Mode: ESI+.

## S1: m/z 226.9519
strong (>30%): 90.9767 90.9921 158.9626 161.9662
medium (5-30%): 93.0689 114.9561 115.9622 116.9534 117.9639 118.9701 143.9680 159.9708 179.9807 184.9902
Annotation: Likely inorganic or metal-containing ion. This scan alone may not settle the call. Estimated probability 0.78. It comes off at 583 s.

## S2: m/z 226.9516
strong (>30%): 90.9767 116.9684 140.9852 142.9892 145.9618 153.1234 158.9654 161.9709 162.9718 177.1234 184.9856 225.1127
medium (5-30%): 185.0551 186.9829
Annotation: Likely inorganic or metal-containing ion. This scan alone may not settle the call. Estimated probability 0.78. It comes off at 579 s.

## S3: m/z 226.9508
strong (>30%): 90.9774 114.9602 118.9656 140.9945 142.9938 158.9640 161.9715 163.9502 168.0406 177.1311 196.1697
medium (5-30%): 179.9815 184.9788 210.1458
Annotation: Likely inorganic or metal-containing ion. This scan alone may not settle the call. Estimated probability 0.78. It comes off at 586 s.

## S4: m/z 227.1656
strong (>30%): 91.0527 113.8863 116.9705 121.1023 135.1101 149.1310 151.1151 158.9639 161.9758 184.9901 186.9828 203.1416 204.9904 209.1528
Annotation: Tentative composition C13H23O3+. This scan alone may not settle the call. Some main peaks are unassigned, so the spectrum may be mixed. It comes off at 476 s.

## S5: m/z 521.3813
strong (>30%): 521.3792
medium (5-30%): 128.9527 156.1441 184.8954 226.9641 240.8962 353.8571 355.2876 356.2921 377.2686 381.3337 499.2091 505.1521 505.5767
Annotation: Tentative composition C29H54NaO6+. This ion alone may not settle the call. It comes off at 588 s.

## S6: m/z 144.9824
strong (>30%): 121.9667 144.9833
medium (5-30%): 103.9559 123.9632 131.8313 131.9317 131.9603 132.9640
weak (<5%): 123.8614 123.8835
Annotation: Likely inorganic or metal-containing ion. Estimated probability 0.80. It comes off at 590 s.

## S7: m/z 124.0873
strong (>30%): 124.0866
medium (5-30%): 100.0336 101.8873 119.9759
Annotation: Tentative composition C6H10N3+. This scan alone may not settle the call. It comes off at 509 s.

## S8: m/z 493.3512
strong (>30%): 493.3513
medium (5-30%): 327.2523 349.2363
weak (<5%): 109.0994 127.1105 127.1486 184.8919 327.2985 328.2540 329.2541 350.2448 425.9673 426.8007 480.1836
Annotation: Tentative composition C27H50NaO6+. It comes off at 556 s.
Fragment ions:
- 127.1105 = C8H15O+
- 127.1486 = C9H19+
- 349.2363 = C19H34NaO4+
- 493.3513 = C27H50NaO6+ precursor

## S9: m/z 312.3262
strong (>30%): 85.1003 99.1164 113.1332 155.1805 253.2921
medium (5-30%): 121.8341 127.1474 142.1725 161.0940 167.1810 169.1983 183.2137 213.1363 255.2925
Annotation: Tentative composition C20H42NO+. This scan alone may not settle the call. Estimated probability 0.79. It comes off at 534 s.
Fragment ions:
- 85.1003 = C6H13+
- 99.1164 = C7H15+
- 113.1332 = C8H17+
- 127.1474 = C9H19+
- 155.1805 = C11H23+

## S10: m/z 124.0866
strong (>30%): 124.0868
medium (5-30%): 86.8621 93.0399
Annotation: Tentative composition C6H10N3+. This scan alone may not settle the call. It comes off at 541 s.

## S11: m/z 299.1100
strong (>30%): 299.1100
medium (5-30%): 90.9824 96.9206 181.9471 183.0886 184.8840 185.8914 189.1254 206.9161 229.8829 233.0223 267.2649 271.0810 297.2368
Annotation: Composition C12H20NaO7+; not identified further. This ion alone may not settle the call. It comes off at 572 s.

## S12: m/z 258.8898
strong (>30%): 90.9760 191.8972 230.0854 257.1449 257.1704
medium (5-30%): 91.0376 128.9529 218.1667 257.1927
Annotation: Likely inorganic or metal-containing ion. This scan alone may not settle the call. Estimated probability 0.78. It comes off at 585 s.

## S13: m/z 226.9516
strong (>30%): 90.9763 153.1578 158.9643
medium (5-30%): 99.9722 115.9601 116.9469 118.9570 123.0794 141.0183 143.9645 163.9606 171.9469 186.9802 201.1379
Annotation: Likely inorganic or metal-containing ion. This scan alone may not settle the call. Estimated probability 0.78. It comes off at 590 s.

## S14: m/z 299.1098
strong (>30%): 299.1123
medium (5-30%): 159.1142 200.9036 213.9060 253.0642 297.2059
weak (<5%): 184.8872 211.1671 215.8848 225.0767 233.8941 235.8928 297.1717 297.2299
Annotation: [M+Na]+ of C12H20O7; best candidate, uncertain: Triethyl citrate, CCOC(=O)CC(O)(CC(=O)OCC)C(=O)OCC. It comes off at 535 s.

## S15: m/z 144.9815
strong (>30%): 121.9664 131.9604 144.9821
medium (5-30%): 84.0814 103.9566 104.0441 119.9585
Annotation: Likely inorganic or metal-containing ion. This scan alone may not settle the call. Estimated probability 0.67. It comes off at 542 s.

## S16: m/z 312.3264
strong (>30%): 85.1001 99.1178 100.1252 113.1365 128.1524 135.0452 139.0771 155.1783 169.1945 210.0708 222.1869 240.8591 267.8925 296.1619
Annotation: Tentative composition C20H42NO+. It comes off at 533 s.

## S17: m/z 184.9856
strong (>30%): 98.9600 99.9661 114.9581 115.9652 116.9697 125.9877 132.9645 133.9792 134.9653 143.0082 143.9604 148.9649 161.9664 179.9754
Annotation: Likely inorganic or metal-containing ion. This scan alone may not settle the call. Estimated probability 0.75. It comes off at 576 s.

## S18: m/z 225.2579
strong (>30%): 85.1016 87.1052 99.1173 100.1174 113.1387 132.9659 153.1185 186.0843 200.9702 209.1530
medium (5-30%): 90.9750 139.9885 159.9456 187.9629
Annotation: Tentative composition C16H33+. Some main peaks are unassigned, so the spectrum may be mixed. It comes off at 495 s.

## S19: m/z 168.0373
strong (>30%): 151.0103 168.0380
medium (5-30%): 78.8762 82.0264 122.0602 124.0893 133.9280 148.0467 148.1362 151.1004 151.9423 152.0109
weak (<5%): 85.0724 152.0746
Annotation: Candidate ion formulas, none certain: C4H7N3NaO3+ (28% of fragment height). Precursor loses NH3 to 151.0103. It comes off at 535 s.

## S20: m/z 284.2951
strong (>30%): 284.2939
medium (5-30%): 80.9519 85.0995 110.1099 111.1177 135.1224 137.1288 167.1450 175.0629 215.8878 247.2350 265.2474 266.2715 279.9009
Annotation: Tentative composition C18H38NO+. It comes off at 481 s.

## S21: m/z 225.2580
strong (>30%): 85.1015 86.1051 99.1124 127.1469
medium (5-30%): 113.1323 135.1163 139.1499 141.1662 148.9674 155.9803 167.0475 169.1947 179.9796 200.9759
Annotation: Tentative composition C16H33+. Some main peaks are unassigned, so the spectrum may be mixed. It comes off at 497 s.

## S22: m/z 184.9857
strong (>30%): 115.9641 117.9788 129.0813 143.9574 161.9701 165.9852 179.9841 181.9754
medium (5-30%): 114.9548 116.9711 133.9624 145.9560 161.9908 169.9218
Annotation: Likely inorganic or metal-containing ion. This scan alone may not settle the call. Estimated probability 0.78. It comes off at 559 s.

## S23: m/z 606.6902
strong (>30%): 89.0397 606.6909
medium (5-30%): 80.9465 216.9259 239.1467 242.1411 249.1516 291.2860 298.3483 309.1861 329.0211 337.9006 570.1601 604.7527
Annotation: Tentative composition C42H88N+. Some main peaks are unassigned, so the spectrum may be mixed. It comes off at 480 s.

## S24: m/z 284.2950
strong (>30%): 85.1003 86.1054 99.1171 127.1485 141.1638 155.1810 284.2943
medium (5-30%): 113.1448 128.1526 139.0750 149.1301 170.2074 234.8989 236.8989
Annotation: Composition C18H38NO+; not identified further. Some main peaks are unassigned, so the spectrum may be mixed. It comes off at 495 s.

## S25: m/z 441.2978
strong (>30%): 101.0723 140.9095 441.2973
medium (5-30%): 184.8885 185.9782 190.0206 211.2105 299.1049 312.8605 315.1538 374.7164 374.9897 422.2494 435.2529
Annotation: Tentative composition C26H42NaO4+. This ion alone may not settle the call. Some main peaks are unassigned, so the spectrum may be mixed. It comes off at 549 s.

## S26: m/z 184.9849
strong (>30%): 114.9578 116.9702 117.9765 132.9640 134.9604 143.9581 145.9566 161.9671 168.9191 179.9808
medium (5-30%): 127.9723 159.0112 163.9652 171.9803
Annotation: Likely inorganic or metal-containing ion. Estimated probability 0.80. It comes off at 588 s.

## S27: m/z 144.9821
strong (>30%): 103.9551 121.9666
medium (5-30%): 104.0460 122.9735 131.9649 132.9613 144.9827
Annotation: Likely inorganic or metal-containing ion. Estimated probability 0.80. It comes off at 580 s.

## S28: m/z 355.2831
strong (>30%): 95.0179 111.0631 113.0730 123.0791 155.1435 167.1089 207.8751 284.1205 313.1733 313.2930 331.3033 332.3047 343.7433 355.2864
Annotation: Composition C21H39O4+; not identified further. This scan alone may not settle the call. Some main peaks are unassigned, so the spectrum may be mixed. It comes off at 471 s.

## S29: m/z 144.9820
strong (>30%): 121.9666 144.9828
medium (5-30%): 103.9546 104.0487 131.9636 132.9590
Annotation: Likely inorganic or metal-containing ion. Estimated probability 0.80. It comes off at 583 s.

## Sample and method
Species named by the depositors: Homo sapiens
MS platform: maXis
Study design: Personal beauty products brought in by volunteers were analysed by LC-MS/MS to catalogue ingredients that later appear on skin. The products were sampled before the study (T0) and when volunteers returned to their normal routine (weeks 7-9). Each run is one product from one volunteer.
Method: UPLC-Q-TOF maXis positive mode
Material: personal beauty product
Project: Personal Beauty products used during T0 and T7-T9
